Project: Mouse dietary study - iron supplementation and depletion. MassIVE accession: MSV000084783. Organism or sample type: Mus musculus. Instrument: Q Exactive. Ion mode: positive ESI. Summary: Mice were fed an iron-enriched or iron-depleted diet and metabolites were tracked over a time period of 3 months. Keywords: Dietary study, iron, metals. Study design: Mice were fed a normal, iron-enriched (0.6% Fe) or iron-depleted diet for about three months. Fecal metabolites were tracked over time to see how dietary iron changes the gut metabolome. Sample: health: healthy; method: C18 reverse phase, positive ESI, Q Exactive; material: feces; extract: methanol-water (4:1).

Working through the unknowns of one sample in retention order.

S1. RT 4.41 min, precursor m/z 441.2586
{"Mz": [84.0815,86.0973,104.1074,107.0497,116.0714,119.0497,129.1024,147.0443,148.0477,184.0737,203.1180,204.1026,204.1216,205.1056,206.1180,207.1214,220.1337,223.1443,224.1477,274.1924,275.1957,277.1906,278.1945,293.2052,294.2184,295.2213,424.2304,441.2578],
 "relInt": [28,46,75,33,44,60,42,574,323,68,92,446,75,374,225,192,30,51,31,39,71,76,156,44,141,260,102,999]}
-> C25H34N3O4+; most likely C25H33N3O4 as [M+H]+. No structure assigned. The selected precursor is its M+1 isotope peak. Estimated probability 0.82.

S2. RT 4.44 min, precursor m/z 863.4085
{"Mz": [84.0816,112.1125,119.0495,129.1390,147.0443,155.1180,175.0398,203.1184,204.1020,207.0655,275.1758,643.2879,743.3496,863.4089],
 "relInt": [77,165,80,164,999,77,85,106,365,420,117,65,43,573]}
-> Fragments with one fitting formula: 129.1390 C7H17N2+, 112.1125 C7H14N+, 84.0816 C5H10N+.

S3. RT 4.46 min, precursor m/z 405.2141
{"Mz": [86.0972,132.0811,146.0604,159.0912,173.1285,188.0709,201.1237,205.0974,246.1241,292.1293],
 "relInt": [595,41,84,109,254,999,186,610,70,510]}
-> [M+H]+ of C20H28N4O5; a weak lead is CCC(C)C(N)C(=O)NC(CO)C(=O)NC(Cc1c[nH]c2ccccc12)C(=O)O or something close to it. Estimated probability 0.53.
Fragment ions: 292.1293 C14H18N3O4+; 246.1241 C13H16N3O2+; 205.0974 C11H13N2O2+; 201.1237 C9H17N2O3+; 188.0709 C11H10NO2+; 173.1285 C8H17N2O2+; 159.0912 C10H11N2+; 146.0604 C9H8NO+; 132.0811 C9H10N+; 86.0972 C5H12N+
Structure candidates for C20H28N4O5 [M+H]+, most likely first: CCC(C)C(N)C(=O)NC(CO)C(=O)NC(Cc1c[nH]c2ccccc12)C(=O)O, p=6%; CC(C)CC(N)C(=O)NC(CO)C(=O)NC(Cc1c[nH]c2ccccc12)C(=O)O, p=5%; not listed, p=89%

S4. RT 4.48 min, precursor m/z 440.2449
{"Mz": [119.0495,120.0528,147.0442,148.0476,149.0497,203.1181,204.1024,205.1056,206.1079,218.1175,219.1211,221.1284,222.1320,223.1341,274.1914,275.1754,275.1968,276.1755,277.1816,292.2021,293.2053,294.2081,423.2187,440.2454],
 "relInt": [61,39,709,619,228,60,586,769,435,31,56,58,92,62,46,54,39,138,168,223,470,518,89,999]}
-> Mass differences fit NH3 to 423.2187.

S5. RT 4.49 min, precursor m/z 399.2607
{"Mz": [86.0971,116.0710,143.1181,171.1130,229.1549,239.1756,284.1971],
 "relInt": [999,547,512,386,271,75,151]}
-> [M+H]+ of C19H34N4O5; a weak lead is Ile-Gly-Leu-Pro, CCC(C)C(N)C(=O)NCC(=O)NC(CC(C)C)C(=O)N1CCCC1C(=O)O or something close to it. Estimated probability 0.52.
Fragment ions: 284.1971 C14H26N3O3+; 239.1756 C13H23N2O2+; 229.1549 C11H21N2O3+; 171.1130 C8H15N2O2+; 143.1181 C7H15N2O+; 116.0710 C5H10NO2+; 86.0971 C5H12N+

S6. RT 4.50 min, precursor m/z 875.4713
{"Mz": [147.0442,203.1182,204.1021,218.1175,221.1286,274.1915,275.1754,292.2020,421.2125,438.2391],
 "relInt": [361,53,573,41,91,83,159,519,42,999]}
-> Tentative composition C50H63N6O8+. Estimated probability 0.67.
Fragment ions: 438.2391 C25H32N3O4+; 292.2020 C16H26N3O2+; 275.1754 C16H23N2O2+; 274.1915 C16H24N3O+; 221.1286 C12H17N2O2+; 218.1175 C13H16NO2+; 204.1021 C12H14NO2+; 203.1182 C12H15N2O+; 147.0442 C9H7O2+

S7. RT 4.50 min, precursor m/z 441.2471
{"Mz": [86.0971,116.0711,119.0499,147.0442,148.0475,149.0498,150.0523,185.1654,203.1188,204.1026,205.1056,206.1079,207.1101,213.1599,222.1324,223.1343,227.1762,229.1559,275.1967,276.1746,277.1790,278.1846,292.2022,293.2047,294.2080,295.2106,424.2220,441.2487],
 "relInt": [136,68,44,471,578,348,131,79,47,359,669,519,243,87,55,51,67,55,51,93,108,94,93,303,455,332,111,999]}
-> Mass differences fit NH3 to 424.2220. Fragments with one fitting formula: 116.0711 C5H10NO2+, 86.0971 C5H12N+. Possible markers: 86.0971 (leucine or isoleucine immonium).

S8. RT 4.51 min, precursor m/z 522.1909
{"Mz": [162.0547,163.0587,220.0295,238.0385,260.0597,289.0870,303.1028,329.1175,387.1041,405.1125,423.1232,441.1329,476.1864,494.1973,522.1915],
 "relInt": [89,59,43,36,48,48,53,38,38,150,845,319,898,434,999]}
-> Mass differences fit CO to 494.1973, CH2O2 to 476.1864.

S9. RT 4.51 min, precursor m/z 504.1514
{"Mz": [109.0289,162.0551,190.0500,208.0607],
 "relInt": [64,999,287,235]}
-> C24H26NO11+; most likely C24H25NO11 as [M+H]+. No structure assigned. Estimated probability 0.74.
Fragment ions: 208.0607 C10H10NO4+; 190.0500 C10H8NO3+; 162.0551 C9H8NO2+; 109.0289 C6H5O2+

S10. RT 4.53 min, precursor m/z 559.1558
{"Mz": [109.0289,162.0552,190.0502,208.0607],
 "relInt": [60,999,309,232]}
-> Fragments with one fitting formula: 109.0289 C6H5O2+. Candidate ion formulas, none certain: C26H27N2O12+, score 0.31.

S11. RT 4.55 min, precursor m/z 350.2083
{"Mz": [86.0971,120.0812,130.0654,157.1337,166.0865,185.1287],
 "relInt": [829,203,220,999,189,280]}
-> [M+H]+ of C18H27N3O4; probably Ile-Ala-Phe, CCC(C)C(N)C(=O)NC(C)C(=O)NC(Cc1ccccc1)C(=O)O or a near isomer. Estimated probability 0.72.
Fragment ions: 185.1287 C9H17N2O2+; 166.0865 C9H12NO2+; 157.1337 C8H17N2O+; 130.0654 C9H8N+; 120.0812 C8H10N+; 86.0971 C5H12N+
Structure candidates for C18H27N3O4 [M+H]+, most likely first: Ile-Ala-Phe, CCC(C)C(N)C(=O)NC(C)C(=O)NC(Cc1ccccc1)C(=O)O, p=72%; Leu-Ala-Phe, CC(C)CC(N)C(=O)NC(C)C(=O)NC(Cc1ccccc1)C(=O)O, p=6%; not listed, p=22%

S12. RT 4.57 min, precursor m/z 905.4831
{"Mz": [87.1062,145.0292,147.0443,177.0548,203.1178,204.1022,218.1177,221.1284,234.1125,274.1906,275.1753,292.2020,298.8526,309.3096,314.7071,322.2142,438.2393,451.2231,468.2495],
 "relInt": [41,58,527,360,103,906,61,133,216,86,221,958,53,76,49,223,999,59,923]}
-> Tentative composition C42H70N6NaO14+. This ion alone may not settle the call. Estimated probability 0.64.
Fragment ions: 274.1906 C14H25N3NaO+; 234.1125 C13H16NO3+; 221.1284 C12H17N2O2+; 218.1177 C13H16NO2+; 204.1022 C12H14NO2+; 203.1178 C12H15N2O+; 177.0548 C10H9O3+; 147.0443 C9H7O2+; 145.0292 C9H5O2+

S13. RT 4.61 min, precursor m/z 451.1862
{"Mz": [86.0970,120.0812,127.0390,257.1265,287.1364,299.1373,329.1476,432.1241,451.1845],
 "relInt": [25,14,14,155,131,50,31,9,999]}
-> Fragments with one fitting formula: 120.0812 C8H10N+, 86.0970 C5H12N+. Possible markers: 86.0970 (leucine or isoleucine immonium).

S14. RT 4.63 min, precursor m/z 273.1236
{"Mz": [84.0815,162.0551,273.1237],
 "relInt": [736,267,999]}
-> Tentative composition C15H17N2O3+. Estimated probability 0.64.
Fragment ions: 273.1237 precursor; 162.0551 C9H8NO2+; 84.0815 C5H10N+

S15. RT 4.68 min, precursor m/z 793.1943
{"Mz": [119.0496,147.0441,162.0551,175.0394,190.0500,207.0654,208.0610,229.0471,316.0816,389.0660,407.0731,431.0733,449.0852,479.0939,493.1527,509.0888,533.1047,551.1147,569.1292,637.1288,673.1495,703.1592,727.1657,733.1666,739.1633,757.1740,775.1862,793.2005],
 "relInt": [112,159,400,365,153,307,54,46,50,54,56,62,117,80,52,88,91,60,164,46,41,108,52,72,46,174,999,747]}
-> [M+Na]+ of C37H38O18; a weak lead is COc1cc(C=CC(=O)OC2C(c3c(O)c(C4OCC(O)C(O)C4O)c(O)c4c(=O)cc(-c5ccc(O)cc5)oc34)OC(CO)C(O)C2O)cc(OC)c1O or something close to it. Class: Flavonoids. Estimated probability 0.52.
Fragment ions: 793.2005 precursor; 775.1862 C37H36NaO17+; 449.0852 C22H18NaO9+; 229.0471 C11H10NaO4+; 207.0654 C11H11O4+; 175.0394 C10H7O3+; 147.0441 C9H7O2+; 119.0496 C8H7O+

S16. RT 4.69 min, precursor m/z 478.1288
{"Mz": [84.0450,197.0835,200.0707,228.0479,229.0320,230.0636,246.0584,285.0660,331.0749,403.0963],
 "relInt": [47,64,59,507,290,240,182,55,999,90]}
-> [M+H]+ of C21H23N3O8S; a weak lead is CC1=C(SCC(NC(=O)CCC(N)C(=O)O)C(=O)NCC(=O)O)C(=O)c2ccccc2C1=O or something close to it. Class: Carboxylic acids and derivatives. Estimated probability 0.52.
Fragment ions: 403.0963 C19H19N2O6S+; 331.0749 C16H15N2O4S+; 246.0584 C13H12NO2S+; 229.0320 C13H9O2S+; 84.0450 C4H6NO+
Structure candidates for C21H23N3O8S [M+H]+, most likely first: CC1=C(SCC(NC(=O)CCC(N)C(=O)O)C(=O)NCC(=O)O)C(=O)c2ccccc2C1=O, p=41%; CC1=C(SCC(NC(=O)C(N)CCC(=O)O)C(=O)NCC(=O)O)C(=O)c2ccccc2C1=O, p=14%; NC(CCC(=O)NC(CSCC1=CC(=O)c2ccccc2C1=O)C(=O)NCC(=O)O)C(=O)O (in silico), p=3%; not listed, p=42%

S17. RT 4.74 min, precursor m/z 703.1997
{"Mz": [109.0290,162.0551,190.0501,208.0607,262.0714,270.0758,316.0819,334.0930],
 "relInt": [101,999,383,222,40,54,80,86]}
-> Fragments with one fitting formula: 109.0290 C6H5O2+. Candidate ion formulas, none certain: C32H35N2O16+, score 0.47.

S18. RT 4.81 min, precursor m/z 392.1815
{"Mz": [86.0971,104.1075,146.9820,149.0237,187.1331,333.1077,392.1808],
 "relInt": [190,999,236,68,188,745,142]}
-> A weak lead: LPC 7:0, C15H32NO7P, [M+Na]+. Estimated probability 0.70.
Fragment ions: 392.1808 precursor; 333.1077 C12H23NaO7P+; 187.1331 C10H19O3+; 149.0237 C8H5O3+; 146.9820 C2H5NaO4P+; 104.1075 C5H14NO+; 86.0971 C5H12N+

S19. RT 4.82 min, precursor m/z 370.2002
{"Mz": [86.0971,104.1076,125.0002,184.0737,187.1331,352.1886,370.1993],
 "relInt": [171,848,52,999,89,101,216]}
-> C15H33NO7P+; most likely C15H32NO7P as [M+H]+. No structure assigned. Estimated probability 0.87.
Fragment ions: 370.1993 precursor; 352.1886 C15H31NO6P+; 187.1331 C10H19O3+; 184.0737 C5H15NO4P+; 125.0002 C2H6O4P+; 104.1076 C5H14NO+; 86.0971 C5H12N+
